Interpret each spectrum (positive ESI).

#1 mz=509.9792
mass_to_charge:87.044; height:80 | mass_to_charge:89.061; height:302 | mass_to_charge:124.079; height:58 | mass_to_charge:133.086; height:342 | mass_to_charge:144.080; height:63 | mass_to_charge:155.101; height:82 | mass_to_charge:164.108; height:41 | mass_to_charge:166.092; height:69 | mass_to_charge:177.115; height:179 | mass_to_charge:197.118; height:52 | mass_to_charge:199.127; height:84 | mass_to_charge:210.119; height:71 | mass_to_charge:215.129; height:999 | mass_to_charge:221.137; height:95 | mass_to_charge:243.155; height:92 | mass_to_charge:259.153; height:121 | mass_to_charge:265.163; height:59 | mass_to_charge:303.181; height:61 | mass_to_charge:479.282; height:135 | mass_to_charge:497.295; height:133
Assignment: Fragments with one fitting formula: 89.061 C4H9O2+, 87.044 C4H7O2+. Commonly read as 89.061 (polyethylene glycol unit), though other structures fit. No formula scored well. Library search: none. RT = 225 s

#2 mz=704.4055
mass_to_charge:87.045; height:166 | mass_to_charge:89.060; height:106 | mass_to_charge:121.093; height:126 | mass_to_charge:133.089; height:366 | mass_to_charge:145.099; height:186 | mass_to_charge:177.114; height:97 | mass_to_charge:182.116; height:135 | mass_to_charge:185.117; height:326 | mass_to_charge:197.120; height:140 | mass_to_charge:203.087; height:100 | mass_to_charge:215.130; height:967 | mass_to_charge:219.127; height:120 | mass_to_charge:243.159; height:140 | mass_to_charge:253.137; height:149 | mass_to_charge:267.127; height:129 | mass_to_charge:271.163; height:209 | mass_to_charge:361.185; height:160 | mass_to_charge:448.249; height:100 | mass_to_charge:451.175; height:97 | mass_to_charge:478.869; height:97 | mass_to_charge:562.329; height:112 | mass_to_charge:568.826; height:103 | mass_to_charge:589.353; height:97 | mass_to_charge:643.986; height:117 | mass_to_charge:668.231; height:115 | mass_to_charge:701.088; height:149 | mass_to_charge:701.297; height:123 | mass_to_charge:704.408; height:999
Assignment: Fragments with one fitting formula: 89.060 C4H9O2+, 87.045 C4H7O2+. No formula scored well. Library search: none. RT = 238 s

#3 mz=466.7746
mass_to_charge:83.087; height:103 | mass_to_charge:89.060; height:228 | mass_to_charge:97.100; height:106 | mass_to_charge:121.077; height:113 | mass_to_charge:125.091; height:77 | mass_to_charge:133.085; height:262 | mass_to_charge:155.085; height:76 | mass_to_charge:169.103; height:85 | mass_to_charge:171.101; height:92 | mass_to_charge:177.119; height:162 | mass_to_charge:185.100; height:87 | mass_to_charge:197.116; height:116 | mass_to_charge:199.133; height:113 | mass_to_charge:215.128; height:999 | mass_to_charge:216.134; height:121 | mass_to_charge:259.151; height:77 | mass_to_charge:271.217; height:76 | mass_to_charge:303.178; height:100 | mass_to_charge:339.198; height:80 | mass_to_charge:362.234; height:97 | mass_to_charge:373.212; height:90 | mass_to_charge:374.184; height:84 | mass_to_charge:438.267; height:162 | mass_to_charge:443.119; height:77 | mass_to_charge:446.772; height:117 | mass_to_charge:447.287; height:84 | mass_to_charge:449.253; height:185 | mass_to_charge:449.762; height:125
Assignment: Neutral losses: HF to 446.772. Fragments with one fitting formula: 169.103 C13H13+, 155.085 C12H11+, 89.060 C4H9O2+. Commonly read as 89.060 (polyethylene glycol unit), though other structures fit. No formula scored well. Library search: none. RT = 245 s

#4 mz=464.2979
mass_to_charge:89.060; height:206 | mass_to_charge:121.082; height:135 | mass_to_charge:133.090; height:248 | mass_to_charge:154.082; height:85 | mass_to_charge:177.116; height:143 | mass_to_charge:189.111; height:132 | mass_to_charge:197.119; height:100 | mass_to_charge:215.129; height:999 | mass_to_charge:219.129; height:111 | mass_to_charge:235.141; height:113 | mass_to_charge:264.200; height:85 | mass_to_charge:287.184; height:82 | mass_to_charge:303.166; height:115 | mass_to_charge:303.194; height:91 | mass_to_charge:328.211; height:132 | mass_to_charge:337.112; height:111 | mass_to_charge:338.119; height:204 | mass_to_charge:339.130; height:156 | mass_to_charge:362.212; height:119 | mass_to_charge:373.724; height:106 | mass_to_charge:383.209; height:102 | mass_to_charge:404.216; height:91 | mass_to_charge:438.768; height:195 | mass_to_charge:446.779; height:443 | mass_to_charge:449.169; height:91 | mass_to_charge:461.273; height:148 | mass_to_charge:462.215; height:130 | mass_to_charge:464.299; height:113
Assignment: Ion formula probably C26H42NO6+. This scan alone may not settle the call. RT = 245 s

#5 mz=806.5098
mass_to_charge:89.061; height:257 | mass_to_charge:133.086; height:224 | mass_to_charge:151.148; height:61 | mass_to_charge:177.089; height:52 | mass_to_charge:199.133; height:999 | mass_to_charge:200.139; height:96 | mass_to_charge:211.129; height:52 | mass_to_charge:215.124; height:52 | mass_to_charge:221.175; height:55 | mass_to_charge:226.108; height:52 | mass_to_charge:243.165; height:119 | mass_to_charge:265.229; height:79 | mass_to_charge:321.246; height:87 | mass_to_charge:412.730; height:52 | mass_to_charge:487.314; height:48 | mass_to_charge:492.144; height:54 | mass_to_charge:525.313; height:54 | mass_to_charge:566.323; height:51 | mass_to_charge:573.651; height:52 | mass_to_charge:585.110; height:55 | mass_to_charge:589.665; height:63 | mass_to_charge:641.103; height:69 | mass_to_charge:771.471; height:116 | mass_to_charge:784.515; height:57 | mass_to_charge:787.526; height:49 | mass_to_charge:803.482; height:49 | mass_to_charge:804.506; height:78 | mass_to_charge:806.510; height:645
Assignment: Fragments with one fitting formula: 151.148 C11H19+, 89.061 C4H9O2+. Commonly read as 89.061 (polyethylene glycol unit), though other structures fit. No formula scored well. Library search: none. RT = 255 s

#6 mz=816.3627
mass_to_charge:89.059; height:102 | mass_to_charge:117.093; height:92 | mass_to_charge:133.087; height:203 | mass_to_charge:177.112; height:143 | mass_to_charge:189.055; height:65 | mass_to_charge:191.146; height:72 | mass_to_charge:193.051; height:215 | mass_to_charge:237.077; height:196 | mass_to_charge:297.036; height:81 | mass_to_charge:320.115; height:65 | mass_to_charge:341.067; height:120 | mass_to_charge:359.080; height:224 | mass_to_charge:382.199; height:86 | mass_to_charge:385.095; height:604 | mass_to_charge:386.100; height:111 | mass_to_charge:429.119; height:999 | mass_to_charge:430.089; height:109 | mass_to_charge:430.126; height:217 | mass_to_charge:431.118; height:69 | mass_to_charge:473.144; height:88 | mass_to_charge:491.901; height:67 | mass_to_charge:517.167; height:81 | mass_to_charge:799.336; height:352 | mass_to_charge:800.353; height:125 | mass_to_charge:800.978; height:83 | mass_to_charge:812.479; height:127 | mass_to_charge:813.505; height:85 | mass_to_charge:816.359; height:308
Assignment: Fragments with one fitting formula: 89.059 C4H9O2+. No formula scored well. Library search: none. RT = 266 s

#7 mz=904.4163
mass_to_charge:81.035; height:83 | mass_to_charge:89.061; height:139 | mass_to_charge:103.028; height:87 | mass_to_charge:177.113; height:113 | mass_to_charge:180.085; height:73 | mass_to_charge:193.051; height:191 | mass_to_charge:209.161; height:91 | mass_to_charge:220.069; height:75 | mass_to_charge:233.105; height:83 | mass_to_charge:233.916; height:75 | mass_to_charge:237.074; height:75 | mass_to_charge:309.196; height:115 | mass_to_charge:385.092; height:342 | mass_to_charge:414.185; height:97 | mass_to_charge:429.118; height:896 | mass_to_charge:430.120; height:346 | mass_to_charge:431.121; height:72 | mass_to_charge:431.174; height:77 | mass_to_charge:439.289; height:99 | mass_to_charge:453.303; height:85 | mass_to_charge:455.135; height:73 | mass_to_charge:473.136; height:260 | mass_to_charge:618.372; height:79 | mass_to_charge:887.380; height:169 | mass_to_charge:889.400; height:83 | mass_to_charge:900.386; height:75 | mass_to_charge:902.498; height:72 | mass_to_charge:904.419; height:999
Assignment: Fragments with one fitting formula: 89.061 C4H9O2+. Commonly read as 89.061 (polyethylene glycol unit), though other structures fit. No formula scored well. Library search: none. RT = 269 s

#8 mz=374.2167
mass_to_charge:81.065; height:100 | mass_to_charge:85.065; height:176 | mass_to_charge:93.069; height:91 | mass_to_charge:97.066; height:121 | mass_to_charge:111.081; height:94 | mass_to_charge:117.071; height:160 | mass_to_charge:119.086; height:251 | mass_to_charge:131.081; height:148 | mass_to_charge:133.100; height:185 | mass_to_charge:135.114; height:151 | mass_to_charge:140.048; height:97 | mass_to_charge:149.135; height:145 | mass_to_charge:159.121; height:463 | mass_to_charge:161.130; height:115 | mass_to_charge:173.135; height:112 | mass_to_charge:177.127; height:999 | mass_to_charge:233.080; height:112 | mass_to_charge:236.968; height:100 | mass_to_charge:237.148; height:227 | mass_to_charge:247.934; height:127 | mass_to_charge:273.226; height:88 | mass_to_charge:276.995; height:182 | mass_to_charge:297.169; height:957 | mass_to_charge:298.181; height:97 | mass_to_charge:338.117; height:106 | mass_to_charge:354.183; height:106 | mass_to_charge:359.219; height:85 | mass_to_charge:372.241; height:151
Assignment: Ion formula probably C18H32NO7+. RT = 270 s

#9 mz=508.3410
mass_to_charge:89.062; height:73 | mass_to_charge:107.084; height:91 | mass_to_charge:118.092; height:62 | mass_to_charge:133.087; height:166 | mass_to_charge:147.120; height:90 | mass_to_charge:152.064; height:111 | mass_to_charge:171.139; height:999; label:C10H19O2+ | mass_to_charge:172.142; height:98 | mass_to_charge:177.113; height:90 | mass_to_charge:195.128; height:67 | mass_to_charge:207.131; height:50 | mass_to_charge:231.183; height:53 | mass_to_charge:249.159; height:84 | mass_to_charge:270.708; height:51 | mass_to_charge:284.687; height:53 | mass_to_charge:333.199; height:59 | mass_to_charge:391.141; height:62 | mass_to_charge:395.244; height:85 | mass_to_charge:429.251; height:95 | mass_to_charge:447.238; height:59 | mass_to_charge:451.231; height:62 | mass_to_charge:461.287; height:50 | mass_to_charge:473.369; height:69 | mass_to_charge:499.821; height:59 | mass_to_charge:500.062; height:67 | mass_to_charge:500.329; height:56 | mass_to_charge:502.312; height:60 | mass_to_charge:508.341; height:95; label:C32H46NO4+ precursor
Assignment: Ion formula probably C32H46NO4+. This scan alone may not settle the call. RT = 304 s

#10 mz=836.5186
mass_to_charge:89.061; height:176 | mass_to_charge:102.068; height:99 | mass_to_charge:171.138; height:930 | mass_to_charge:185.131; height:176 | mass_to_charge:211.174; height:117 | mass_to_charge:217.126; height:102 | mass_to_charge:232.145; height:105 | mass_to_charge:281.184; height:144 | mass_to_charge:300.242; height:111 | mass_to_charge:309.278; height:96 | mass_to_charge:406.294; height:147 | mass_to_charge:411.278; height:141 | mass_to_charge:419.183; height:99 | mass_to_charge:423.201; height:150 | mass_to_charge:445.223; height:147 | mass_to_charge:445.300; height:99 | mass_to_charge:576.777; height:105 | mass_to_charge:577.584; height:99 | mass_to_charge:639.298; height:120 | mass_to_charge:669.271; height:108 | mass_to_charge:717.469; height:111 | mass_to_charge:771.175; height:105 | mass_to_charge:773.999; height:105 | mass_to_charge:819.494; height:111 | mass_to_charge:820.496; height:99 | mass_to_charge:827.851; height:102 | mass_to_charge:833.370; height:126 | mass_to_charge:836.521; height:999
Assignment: Neutral losses: NH3 to 819.494. Fragments with one fitting formula: 89.061 C4H9O2+. Commonly read as 89.061 (polyethylene glycol unit), though other structures fit. No formula scored well. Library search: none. RT = 305 s

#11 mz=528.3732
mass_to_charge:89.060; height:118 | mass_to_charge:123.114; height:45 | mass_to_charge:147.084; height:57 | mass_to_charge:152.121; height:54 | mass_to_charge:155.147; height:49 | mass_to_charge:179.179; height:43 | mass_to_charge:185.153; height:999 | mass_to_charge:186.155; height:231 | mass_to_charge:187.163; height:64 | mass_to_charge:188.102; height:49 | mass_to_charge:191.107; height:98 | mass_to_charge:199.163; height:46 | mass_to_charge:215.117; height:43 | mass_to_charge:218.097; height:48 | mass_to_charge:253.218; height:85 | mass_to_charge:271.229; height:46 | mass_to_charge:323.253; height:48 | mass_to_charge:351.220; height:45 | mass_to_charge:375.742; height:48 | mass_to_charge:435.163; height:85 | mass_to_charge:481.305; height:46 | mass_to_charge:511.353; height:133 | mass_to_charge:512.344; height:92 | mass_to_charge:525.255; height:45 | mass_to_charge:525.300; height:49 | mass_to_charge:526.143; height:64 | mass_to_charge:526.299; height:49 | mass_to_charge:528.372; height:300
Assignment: Fragments with one fitting formula: 89.060 C4H9O2+. Tentative formulas, best first: C25H54NO10+ (50% of fragment height). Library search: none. RT = 315 s

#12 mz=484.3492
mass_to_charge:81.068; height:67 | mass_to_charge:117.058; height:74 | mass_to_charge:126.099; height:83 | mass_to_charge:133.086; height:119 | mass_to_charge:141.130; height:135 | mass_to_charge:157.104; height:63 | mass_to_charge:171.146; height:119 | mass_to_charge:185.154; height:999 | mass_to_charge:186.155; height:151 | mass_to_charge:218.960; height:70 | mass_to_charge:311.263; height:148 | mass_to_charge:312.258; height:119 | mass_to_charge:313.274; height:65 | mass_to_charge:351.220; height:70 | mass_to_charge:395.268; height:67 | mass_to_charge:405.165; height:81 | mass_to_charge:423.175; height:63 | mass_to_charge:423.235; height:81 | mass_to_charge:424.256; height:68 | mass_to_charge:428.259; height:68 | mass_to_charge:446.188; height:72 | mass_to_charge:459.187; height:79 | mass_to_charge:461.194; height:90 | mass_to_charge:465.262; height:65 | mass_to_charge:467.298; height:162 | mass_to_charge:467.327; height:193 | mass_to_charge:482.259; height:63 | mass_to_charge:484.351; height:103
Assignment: Neutral losses: NH3 to 467.327. No formula scored well. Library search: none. RT = 315 s

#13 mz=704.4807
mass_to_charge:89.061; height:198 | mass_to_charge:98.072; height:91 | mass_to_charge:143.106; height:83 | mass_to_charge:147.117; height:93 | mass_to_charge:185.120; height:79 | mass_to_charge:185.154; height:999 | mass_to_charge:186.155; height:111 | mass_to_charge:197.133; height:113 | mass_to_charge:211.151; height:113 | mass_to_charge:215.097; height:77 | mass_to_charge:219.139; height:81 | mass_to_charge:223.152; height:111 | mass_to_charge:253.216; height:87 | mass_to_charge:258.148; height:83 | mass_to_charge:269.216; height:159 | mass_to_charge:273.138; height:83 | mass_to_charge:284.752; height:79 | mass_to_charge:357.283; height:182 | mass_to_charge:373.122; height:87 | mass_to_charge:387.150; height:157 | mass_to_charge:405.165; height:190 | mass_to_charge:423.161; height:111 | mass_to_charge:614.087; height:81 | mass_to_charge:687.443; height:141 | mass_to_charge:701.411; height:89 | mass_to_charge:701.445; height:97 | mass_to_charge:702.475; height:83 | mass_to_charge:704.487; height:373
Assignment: Fragments with one fitting formula: 147.117 C11H15+, 89.061 C4H9O2+. Commonly read as 89.061 (polyethylene glycol unit), though other structures fit. No formula scored well. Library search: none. RT = 318 s

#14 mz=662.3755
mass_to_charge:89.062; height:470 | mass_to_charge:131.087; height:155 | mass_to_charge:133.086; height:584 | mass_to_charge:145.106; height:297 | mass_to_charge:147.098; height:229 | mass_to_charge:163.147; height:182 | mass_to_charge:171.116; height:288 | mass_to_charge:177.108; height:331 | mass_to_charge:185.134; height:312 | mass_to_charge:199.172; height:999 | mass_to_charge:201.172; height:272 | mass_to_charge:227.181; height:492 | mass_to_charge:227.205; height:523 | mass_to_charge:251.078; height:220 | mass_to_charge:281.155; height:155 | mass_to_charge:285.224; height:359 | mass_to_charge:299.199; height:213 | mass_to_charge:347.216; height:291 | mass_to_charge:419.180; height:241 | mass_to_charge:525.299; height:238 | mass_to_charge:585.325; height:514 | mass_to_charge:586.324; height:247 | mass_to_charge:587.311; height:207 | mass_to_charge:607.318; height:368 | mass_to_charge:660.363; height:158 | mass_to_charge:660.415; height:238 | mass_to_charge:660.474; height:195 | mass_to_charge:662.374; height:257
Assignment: Ion formula probably C32H56NO13+. Another ion of the same compound would help confirm this. RT = 340 s

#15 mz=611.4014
mass_to_charge:89.060; height:42; label:C4H9O2+ | mass_to_charge:227.202; height:999; label:C14H27O2+ | mass_to_charge:228.205; height:106 | mass_to_charge:597.421; height:99
Assignment: [M+H]+ of C30H58O12; a weak lead is CCCCCCCCCCCC(=O)OCCOCCOCCOCCOCCOCCOCCOCCOCC(=O)O or something close to it. Likely class: Carboxylic acids and derivatives. RT = 375 s.
Structure candidates for C30H58O12 [M+H]+, most likely first: CCCCCCCCCCCC(=O)OCCOCCOCCOCCOCCOCCOCCOCCOCC(=O)O 0.68 | something else 0.32

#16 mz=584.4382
mass_to_charge:87.043; height:67 | mass_to_charge:89.061; height:61 | mass_to_charge:133.087; height:144 | mass_to_charge:177.114; height:121 | mass_to_charge:221.138; height:53 | mass_to_charge:227.201; height:150; label:C14H27O2+ | mass_to_charge:241.218; height:999; label:C15H29O2+ | mass_to_charge:242.220; height:112 | mass_to_charge:309.280; height:51; label:C20H37O2+ | mass_to_charge:401.268; height:64 | mass_to_charge:461.286; height:147 | mass_to_charge:462.298; height:50 | mass_to_charge:521.304; height:81 | mass_to_charge:522.312; height:63 | mass_to_charge:567.411; height:115; label:C29H59O10+ (loss of NH3) | mass_to_charge:581.331; height:513 | mass_to_charge:582.336; height:216 | mass_to_charge:582.403; height:86 | mass_to_charge:584.438; height:276; label:C29H62NO10+ precursor
Assignment: Ion formula probably C29H62NO10+. This spectrum alone may not be enough to confirm it. RT = 395 s

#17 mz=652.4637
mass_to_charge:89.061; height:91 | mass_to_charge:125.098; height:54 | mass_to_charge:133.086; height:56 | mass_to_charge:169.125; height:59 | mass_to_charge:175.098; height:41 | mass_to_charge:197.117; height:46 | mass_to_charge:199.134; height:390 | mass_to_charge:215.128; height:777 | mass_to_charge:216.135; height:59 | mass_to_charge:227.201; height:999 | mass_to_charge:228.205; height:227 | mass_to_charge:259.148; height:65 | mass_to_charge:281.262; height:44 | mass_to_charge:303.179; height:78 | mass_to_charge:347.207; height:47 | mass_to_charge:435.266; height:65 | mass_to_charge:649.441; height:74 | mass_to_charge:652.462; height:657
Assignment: Fragments with one fitting formula: 89.061 C4H9O2+. No formula scored well. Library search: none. RT = 421 s

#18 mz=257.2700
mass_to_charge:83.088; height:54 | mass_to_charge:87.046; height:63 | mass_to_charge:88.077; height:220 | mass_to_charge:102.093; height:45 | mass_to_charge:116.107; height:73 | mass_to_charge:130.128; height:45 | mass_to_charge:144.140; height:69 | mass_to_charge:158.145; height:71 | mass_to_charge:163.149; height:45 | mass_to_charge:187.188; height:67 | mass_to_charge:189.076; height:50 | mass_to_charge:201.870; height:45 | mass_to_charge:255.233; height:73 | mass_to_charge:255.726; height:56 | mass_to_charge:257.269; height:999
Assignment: No formula scored well. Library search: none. RT = 422 s

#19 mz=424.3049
mass_to_charge:83.085; height:98; label:C6H11+ | mass_to_charge:85.104; height:78 | mass_to_charge:89.059; height:229 | mass_to_charge:95.086; height:101; label:C7H11+ | mass_to_charge:96.092; height:95 | mass_to_charge:107.071; height:176; label:C4H11O3+ | mass_to_charge:133.083; height:52 | mass_to_charge:155.098; height:72 | mass_to_charge:157.077; height:69 | mass_to_charge:164.861; height:82 | mass_to_charge:165.091; height:134 | mass_to_charge:177.096; height:137 | mass_to_charge:177.120; height:111 | mass_to_charge:199.038; height:75 | mass_to_charge:211.015; height:104 | mass_to_charge:215.127; height:82 | mass_to_charge:239.239; height:222; label:C16H31O+ (loss of C8H11NO4) | mass_to_charge:240.256; height:134 | mass_to_charge:283.265; height:999; label:C18H35O2+ (loss of C6H7NO3) | mass_to_charge:284.258; height:91 | mass_to_charge:328.149; height:65 | mass_to_charge:405.361; height:72 | mass_to_charge:421.755; height:91 | mass_to_charge:422.247; height:127
Assignment: Ion formula probably C24H42NO5+. This scan alone may not settle the call. RT = 445 s

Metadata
Organism: Homo sapiens
Mass spectrometer: maXis impact HD
Study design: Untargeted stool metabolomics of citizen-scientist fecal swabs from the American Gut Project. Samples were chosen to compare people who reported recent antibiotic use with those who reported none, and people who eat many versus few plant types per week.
Extract: 90% ethanol-water
Material: stool (fecal swab)
Method: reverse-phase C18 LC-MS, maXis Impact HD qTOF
Title: American Gut Phase 1 - Metabolomics
